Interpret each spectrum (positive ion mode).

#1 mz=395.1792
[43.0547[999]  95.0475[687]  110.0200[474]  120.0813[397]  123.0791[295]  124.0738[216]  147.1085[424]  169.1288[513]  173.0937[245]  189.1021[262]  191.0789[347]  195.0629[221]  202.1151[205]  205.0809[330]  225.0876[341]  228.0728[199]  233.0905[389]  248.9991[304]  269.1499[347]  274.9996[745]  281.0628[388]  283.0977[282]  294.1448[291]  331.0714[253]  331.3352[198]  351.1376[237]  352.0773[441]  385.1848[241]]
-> Fragments with one fitting formula: 120.0813 C8H10N+, 43.0547 C3H7+. Formula: undetermined. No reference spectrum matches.

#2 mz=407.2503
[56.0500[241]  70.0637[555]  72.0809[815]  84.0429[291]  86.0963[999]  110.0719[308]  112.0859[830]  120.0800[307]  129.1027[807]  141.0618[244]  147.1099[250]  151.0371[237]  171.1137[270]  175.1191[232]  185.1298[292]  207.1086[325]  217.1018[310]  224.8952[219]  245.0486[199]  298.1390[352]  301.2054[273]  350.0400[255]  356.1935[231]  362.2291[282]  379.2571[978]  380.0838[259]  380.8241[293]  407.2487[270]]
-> Mass differences fit CH3NO to 362.2291. Fragments with one fitting formula: 129.1027 C6H13N2O+, 86.0963 C5H12N+, 72.0809 C4H10N+, 56.0500 C3H6N+. Tentative formulas, best first: C17H35N4O7+ (70% of fragment height). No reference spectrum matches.

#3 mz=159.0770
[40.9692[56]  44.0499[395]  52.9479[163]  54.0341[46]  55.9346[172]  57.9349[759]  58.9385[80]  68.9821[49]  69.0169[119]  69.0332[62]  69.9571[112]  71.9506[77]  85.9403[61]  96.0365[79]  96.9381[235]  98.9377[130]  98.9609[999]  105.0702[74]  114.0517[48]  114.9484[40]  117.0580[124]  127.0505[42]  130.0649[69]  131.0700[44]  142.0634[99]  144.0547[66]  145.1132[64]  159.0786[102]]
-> Fragments with one fitting formula: 130.0649 C9H8N+, 105.0702 C8H9+, 44.0499 C2H6N+. Formula: undetermined. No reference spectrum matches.

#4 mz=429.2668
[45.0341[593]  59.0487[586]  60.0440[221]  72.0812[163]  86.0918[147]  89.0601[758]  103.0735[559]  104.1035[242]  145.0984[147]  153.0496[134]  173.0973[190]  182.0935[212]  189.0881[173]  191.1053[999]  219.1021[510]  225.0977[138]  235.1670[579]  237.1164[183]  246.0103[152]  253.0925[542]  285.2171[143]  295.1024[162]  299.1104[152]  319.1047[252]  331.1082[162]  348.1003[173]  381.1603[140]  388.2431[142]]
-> Fragments with one fitting formula: 89.0601 C4H9O2+, 72.0812 C4H10N+, 60.0440 C2H6NO+, 59.0487 C3H7O+, 45.0341 C2H5O+. Formula: undetermined. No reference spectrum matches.

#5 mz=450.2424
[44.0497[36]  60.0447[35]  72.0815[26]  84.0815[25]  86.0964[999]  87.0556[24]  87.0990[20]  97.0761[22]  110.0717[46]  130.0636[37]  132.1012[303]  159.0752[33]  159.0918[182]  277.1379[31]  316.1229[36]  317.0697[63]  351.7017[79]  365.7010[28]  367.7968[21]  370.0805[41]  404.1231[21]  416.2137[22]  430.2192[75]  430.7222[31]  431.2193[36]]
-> Fragments with one fitting formula: 86.0964 C5H12N+. Tentative formulas, best first: C23H36N3O4S+ (67% of fragment height). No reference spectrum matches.

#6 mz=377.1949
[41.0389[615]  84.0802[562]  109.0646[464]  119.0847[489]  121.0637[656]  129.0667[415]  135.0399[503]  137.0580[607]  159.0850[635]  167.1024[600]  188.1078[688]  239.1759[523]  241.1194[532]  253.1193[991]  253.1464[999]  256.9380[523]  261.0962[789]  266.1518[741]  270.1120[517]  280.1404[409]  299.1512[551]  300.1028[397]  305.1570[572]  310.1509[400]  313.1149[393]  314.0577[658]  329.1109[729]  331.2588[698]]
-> Fragments with one fitting formula: 84.0802 C5H10N+, 41.0389 C3H5+. Formula: undetermined. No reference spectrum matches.

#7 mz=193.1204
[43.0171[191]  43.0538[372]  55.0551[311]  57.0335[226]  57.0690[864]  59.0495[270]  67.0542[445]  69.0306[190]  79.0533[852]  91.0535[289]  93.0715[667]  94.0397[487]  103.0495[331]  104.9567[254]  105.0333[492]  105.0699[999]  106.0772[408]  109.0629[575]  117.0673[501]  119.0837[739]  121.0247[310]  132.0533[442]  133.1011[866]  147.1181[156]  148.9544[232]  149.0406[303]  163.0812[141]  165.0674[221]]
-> Fragments with one fitting formula: 133.1011 C10H13+, 105.0699 C8H9+, 67.0542 C5H7+, 57.0690 C4H9+, 43.0538 C3H7+. Formula: undetermined. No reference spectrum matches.

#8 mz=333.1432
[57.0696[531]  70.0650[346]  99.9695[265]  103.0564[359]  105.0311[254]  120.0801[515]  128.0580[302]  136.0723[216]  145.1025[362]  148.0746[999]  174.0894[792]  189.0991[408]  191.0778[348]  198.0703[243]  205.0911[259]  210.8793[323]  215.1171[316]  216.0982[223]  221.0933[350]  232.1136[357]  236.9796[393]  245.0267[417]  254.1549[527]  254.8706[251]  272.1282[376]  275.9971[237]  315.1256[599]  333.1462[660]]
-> Fragments with one fitting formula: 120.0801 C8H10N+, 70.0650 C4H8N+, 57.0696 C4H9+. Formula: undetermined. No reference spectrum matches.

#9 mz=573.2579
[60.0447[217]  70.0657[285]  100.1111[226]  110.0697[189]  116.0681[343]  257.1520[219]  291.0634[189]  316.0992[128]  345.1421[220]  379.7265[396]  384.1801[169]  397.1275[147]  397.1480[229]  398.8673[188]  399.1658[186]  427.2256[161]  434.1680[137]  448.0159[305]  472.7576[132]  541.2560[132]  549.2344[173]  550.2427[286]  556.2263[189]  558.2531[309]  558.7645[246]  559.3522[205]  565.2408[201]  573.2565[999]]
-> Fragments with one fitting formula: 100.1111 C6H14N+, 70.0657 C4H8N+, 60.0447 C2H6NO+. Formula: undetermined. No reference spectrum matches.

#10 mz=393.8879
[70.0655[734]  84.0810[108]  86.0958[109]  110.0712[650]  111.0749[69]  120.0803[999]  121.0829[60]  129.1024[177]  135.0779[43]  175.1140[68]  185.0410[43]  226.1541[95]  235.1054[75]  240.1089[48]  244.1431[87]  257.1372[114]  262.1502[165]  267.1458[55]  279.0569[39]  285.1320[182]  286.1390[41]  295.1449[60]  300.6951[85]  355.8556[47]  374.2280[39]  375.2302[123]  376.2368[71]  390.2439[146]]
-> Fragments with one fitting formula: 120.0803 C8H10N+, 86.0958 C5H12N+, 84.0810 C5H10N+, 70.0655 C4H8N+. Formula: undetermined. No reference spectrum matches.

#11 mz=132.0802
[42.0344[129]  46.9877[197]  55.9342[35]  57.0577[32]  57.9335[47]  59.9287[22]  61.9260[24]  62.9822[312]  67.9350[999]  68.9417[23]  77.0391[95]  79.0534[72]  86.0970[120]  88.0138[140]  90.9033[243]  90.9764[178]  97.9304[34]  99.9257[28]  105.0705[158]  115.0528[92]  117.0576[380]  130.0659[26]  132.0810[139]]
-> Peaks explained: 105.0705 C8H9+, 77.0391 C6H5+, 42.0344 C2H4N+. Tentative composition C9H10N+. Much of the strong signal is not assigned to this ion.

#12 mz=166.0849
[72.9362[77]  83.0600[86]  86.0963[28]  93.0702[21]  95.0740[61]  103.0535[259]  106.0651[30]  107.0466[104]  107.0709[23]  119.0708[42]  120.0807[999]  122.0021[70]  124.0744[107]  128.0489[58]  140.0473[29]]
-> Mass differences fit C2H2O to 124.0744. Fragments with one fitting formula: 120.0807 C8H10N+. Formula: undetermined. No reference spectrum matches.

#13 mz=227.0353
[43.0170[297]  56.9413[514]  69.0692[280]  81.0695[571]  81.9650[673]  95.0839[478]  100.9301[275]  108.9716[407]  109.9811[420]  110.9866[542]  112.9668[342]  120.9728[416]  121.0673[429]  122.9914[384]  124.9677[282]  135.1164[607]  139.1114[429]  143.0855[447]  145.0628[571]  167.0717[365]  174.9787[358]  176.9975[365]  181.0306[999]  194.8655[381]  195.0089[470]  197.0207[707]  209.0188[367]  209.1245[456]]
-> Mass differences fit CH4O to 195.0089, CH2O2 to 181.0306. Fragments with one fitting formula: 81.0695 C6H9+, 69.0692 C5H9+, 43.0170 C2H3O+. Formula: undetermined. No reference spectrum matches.

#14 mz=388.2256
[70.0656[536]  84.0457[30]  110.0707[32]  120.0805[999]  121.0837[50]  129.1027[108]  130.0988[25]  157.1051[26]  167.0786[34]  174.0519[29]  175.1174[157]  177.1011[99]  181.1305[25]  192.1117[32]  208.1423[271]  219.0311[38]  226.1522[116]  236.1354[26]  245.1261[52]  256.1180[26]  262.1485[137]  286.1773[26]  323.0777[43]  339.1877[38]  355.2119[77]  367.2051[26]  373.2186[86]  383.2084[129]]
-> Fragments with one fitting formula: 129.1027 C6H13N2O+, 120.0805 C8H10N+, 70.0656 C4H8N+. Formula: undetermined. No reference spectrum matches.

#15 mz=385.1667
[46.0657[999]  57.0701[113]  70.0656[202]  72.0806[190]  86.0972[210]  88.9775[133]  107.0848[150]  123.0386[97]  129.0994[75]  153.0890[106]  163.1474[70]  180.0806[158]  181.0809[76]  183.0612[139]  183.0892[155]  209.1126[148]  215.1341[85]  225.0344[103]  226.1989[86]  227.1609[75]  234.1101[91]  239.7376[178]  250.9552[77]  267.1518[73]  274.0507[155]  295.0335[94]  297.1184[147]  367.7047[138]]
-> Fragments with one fitting formula: 86.0972 C5H12N+, 72.0806 C4H10N+, 70.0656 C4H8N+, 57.0701 C4H9+, 46.0657 C2H8N+. Formula: undetermined. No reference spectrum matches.

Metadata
Species: Homo sapiens
Mass spectrometer: 6545 Q-TOF LC/MS
Title: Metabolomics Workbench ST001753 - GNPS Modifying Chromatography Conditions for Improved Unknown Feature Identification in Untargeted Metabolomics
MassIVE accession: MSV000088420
